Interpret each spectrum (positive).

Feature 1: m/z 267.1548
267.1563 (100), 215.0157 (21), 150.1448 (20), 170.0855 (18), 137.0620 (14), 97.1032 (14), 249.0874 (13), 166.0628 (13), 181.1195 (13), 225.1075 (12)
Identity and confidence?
Tentative composition C15H23O4+. This scan alone may not settle the call. It comes off at 231 s.

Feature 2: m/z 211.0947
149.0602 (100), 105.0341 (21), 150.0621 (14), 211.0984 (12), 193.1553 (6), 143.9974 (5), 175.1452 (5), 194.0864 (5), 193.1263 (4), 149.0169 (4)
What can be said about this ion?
[M+H]+ of C11H14O4, probably 2-(2-Hydroxyethoxy)ethyl benzoate, O=C(OCCOCCO)c1ccccc1. Likely class: Benzene and substituted derivatives. This scan alone may not settle the call. Confidence 0.75. It comes off at 234 s.
Annotated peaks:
  105.0341 = C7H5O+ benzoyl
  149.0602 = C9H9O2+ (*CCOC(=O)c1ccccc1)
  211.0984 = precursor
Candidates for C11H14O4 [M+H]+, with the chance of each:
  75% 2-(2-Hydroxyethoxy)ethyl benzoate, O=C(OCCOCCO)c1ccccc1
  25% other

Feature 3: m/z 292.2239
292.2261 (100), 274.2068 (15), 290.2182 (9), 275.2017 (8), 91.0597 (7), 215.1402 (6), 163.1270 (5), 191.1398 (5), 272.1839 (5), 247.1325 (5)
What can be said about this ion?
Tentative composition C18H30NO2+. This scan alone may not settle the call. It comes off at 236 s.

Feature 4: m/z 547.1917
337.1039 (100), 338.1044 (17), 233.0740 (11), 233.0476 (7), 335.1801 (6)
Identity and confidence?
Formula candidates: C26H31N2O11+ 0.13. It comes off at 228 s.

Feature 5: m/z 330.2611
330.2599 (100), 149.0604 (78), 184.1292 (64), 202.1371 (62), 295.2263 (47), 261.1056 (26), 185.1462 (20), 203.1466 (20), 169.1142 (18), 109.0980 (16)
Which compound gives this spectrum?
Tentative composition C18H36NO4+. This scan alone may not settle the call. Much of the strong signal is not assigned to this ion. It comes off at 235 s.

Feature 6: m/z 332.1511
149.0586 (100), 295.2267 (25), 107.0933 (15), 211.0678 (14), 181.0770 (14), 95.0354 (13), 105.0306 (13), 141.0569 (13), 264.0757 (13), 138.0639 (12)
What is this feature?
The ion is C18H22NO5+. This scan alone may not settle the call. Confidence 0.92. It comes off at 259 s.
Annotated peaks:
  95.0354 = C2H7O4+
  149.0586 = C9H9O2+
Candidates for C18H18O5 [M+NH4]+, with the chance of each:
  30% Diethylene glycol dibenzoate, O=C(OCCOCCOC(=O)c1ccccc1)c1ccccc1
  70% other

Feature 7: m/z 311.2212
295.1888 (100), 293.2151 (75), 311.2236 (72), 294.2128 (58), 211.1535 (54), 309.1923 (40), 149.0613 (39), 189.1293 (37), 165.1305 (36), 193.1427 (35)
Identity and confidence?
Tentative composition C18H31O4+. Much of the strong signal is not assigned to this ion. It comes off at 230 s.

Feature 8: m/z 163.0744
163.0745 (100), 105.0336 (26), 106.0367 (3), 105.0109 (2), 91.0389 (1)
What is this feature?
Ion C10H11O2+, likely [M+H]+ of C10H10O2; structure open. This scan alone may not settle the call. Confidence 0.79. It comes off at 243 s.
Annotated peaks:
  105.0336 = C7H5O+ (loss of C3H6O)
  163.0745 = precursor
Candidates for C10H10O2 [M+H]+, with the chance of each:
  30% Benzoylacetone, CC(=O)CC(=O)c1ccccc1
  17% Allyl benzoate, C=CCOC(=O)c1ccccc1
  10% 1-(7-methoxycyclohepta-1,3,4,6-tetraen-1-yl)ethanone, COC1=CC=C=CC=C1C(C)=O
  43% other

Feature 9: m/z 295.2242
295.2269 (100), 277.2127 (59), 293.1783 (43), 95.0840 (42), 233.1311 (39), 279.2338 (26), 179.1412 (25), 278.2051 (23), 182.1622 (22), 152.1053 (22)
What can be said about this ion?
Tentative composition C18H31O3+. This scan alone may not settle the call. It comes off at 252 s.

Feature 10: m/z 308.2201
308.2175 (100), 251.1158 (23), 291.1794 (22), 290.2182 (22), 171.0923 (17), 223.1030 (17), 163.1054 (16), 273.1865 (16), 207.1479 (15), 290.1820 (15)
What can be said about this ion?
Neutral losses: H2O + NH3 to 273.1865. It comes off at 226 s.

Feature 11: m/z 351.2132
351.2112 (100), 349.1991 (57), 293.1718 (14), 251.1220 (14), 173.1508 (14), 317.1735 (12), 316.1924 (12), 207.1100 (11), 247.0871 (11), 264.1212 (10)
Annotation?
Tentative composition C18H32NaO5+. This scan alone may not settle the call. It comes off at 234 s.

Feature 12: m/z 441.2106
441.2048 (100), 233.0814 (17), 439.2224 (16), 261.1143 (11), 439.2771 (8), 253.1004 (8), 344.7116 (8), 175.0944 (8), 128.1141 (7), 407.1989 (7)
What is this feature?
Tentative composition C20H34NaO9+. This ion alone may not settle the call. It comes off at 244 s.

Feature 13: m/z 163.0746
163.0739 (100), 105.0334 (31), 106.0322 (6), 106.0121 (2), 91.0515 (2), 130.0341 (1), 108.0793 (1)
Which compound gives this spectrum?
The ion is C10H11O2+. This scan alone may not settle the call. Confidence 0.97. It comes off at 236 s.
Annotated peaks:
  105.0334 = C7H5O+ (loss of C3H6O)
  163.0739 = precursor
Candidates, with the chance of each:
  16% Benzoylacetone, CC(=O)CC(=O)c1ccccc1 as [M+H]+
  5% Allyl benzoate, C=CCOC(=O)c1ccccc1 as [M+H]+
  3% 3-hydroxypropyl benzoate, O=C(OCCCO)c1ccccc1 as [M+H-H2O]+
  76% other

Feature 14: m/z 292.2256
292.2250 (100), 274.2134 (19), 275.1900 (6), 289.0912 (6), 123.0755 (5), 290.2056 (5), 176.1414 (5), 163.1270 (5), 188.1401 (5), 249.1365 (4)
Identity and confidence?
The ion is C18H30NO2+. This scan alone may not settle the call. It comes off at 225 s.

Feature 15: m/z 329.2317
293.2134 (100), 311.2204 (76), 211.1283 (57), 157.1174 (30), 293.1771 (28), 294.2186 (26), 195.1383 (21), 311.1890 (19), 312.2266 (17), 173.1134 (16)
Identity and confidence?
Tentative composition C18H33O5+. It comes off at 263 s.

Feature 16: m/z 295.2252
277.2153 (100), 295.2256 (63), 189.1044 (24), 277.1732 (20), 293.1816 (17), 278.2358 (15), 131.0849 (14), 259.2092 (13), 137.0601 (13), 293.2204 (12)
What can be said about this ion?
The ion is C18H31O3+. It comes off at 251 s.

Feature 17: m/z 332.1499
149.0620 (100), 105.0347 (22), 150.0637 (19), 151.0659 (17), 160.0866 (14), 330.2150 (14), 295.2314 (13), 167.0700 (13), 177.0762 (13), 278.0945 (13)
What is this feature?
Tentative composition C18H22NO5+. This scan alone may not settle the call. Much of the strong signal is not assigned to this ion. It comes off at 261 s.

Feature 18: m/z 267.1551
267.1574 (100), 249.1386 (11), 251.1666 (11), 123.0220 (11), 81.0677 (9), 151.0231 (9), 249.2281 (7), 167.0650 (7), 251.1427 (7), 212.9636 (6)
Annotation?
Tentative composition C15H23O4+. This scan alone may not settle the call. It comes off at 253 s.

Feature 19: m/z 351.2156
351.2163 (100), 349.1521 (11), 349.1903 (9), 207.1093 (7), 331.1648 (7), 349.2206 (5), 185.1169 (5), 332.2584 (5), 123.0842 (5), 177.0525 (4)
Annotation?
Tentative composition C18H32NaO5+. This ion alone may not settle the call. It comes off at 257 s.

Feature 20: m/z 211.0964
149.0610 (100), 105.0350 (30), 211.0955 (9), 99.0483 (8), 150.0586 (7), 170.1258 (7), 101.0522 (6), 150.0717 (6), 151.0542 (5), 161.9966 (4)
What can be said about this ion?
[M+H]+ of C11H14O4, probably 2-(2-Hydroxyethoxy)ethyl benzoate, O=C(OCCOCCO)c1ccccc1. Likely class: Benzene and substituted derivatives. This scan alone may not settle the call. Confidence 0.76. It comes off at 238 s.
Annotated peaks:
  105.0350 = C7H5O+ benzoyl
  149.0610 = C9H9O2+ (*CCOC(=O)c1ccccc1)
  211.0955 = precursor
Candidates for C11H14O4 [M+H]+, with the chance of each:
  76% 2-(2-Hydroxyethoxy)ethyl benzoate, O=C(OCCOCCO)c1ccccc1
  24% other

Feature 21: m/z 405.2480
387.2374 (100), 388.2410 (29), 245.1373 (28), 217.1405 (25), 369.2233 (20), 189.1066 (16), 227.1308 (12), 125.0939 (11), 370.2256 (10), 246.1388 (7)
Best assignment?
Tentative composition C20H37O8+. It comes off at 250 s.
Annotated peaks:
  245.1373 = C12H21O5+
  369.2233 = C20H33O6+ (loss of 2 H2O)
  387.2374 = C20H35O7+ (loss of H2O)

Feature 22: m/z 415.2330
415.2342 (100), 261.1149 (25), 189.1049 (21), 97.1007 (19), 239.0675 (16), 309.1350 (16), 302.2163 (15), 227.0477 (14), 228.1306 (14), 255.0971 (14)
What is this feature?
Tentative composition C21H35O8+. This ion alone may not settle the call. Much of the strong signal is not assigned to this ion. It comes off at 258 s.

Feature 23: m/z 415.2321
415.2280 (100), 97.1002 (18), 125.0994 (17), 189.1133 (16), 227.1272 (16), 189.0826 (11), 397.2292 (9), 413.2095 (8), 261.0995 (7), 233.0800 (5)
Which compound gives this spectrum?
Tentative composition C21H35O8+. This ion alone may not settle the call. It comes off at 260 s.

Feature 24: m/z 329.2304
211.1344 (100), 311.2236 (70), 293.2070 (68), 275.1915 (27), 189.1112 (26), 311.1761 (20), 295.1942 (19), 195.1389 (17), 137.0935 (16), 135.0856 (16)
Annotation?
Tentative composition C18H33O5+. It comes off at 262 s.

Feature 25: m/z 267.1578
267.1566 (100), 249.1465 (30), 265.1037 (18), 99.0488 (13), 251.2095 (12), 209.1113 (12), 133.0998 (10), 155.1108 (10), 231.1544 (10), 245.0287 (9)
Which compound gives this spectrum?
Tentative composition C15H23O4+. This scan alone may not settle the call. It comes off at 255 s.

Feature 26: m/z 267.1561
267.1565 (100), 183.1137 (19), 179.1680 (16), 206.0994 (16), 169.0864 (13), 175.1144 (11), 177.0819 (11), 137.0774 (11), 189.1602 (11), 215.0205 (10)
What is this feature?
Tentative composition C15H23O4+. This scan alone may not settle the call. It comes off at 262 s.

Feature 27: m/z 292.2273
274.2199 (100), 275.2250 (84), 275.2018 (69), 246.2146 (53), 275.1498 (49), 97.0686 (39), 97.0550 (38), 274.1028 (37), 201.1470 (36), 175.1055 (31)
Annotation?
Neutral losses: NH3 to 275.2018, H2O to 274.2199. It comes off at 239 s.

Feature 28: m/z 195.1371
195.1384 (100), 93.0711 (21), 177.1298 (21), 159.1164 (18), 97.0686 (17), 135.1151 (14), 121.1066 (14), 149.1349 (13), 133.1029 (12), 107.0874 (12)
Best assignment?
The ion is C12H19O2+. It comes off at 248 s.

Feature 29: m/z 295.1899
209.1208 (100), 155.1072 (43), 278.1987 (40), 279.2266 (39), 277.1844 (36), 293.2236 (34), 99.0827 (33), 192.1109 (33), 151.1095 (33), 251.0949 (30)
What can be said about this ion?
Tentative composition C17H27O4+. Much of the strong signal is not assigned to this ion. It comes off at 231 s.

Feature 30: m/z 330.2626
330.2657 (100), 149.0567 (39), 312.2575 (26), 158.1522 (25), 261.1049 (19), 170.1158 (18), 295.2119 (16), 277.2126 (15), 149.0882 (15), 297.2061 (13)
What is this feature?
Tentative composition C18H36NO4+. It comes off at 239 s.

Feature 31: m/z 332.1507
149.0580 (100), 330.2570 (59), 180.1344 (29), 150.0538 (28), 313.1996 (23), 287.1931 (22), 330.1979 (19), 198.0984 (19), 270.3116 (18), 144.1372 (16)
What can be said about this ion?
Tentative composition C18H22NO5+. This scan alone may not settle the call. It comes off at 232 s.

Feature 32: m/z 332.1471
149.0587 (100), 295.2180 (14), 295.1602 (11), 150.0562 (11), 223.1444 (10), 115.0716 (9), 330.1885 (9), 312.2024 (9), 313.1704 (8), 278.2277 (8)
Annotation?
Ion C18H22NO5+, likely [M+NH4]+ of C18H18O5; structure open. This scan alone may not settle the call. Confidence 0.71. It comes off at 262 s.
Annotated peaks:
  149.0587 = C9H9O2+
  150.0562 = C8H8NO2+
Candidates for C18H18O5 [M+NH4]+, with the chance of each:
  32% Diethylene glycol dibenzoate, O=C(OCCOCCOC(=O)c1ccccc1)c1ccccc1
  68% other

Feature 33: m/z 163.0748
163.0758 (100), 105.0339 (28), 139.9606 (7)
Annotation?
Ion C10H11O2+, likely [M+H]+ of C10H10O2; structure open. This scan alone may not settle the call. Confidence 0.79. It comes off at 226 s.
Annotated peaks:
  105.0339 = C7H5O+ (loss of C3H6O)
  163.0758 = precursor
Candidates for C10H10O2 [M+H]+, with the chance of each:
  28% Allyl benzoate, C=CCOC(=O)c1ccccc1
  7% Benzoylacetone, CC(=O)CC(=O)c1ccccc1
  4% 1-(7-methoxycyclohepta-1,3,4,6-tetraen-1-yl)ethanone, COC1=CC=C=CC=C1C(C)=O
  61% other

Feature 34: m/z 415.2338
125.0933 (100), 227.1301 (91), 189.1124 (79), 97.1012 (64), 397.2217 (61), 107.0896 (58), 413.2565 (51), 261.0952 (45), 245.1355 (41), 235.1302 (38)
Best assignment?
Tentative composition C21H35O8+. This ion alone may not settle the call. It comes off at 256 s.

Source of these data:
Source given for the study: environmental samples
Mass spectrometer: maXis
Treatment: cadaver decomposition
Method: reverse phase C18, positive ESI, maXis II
Material: soil swab near human cadaver
Setting: semi-arid steppe facility
Dataset: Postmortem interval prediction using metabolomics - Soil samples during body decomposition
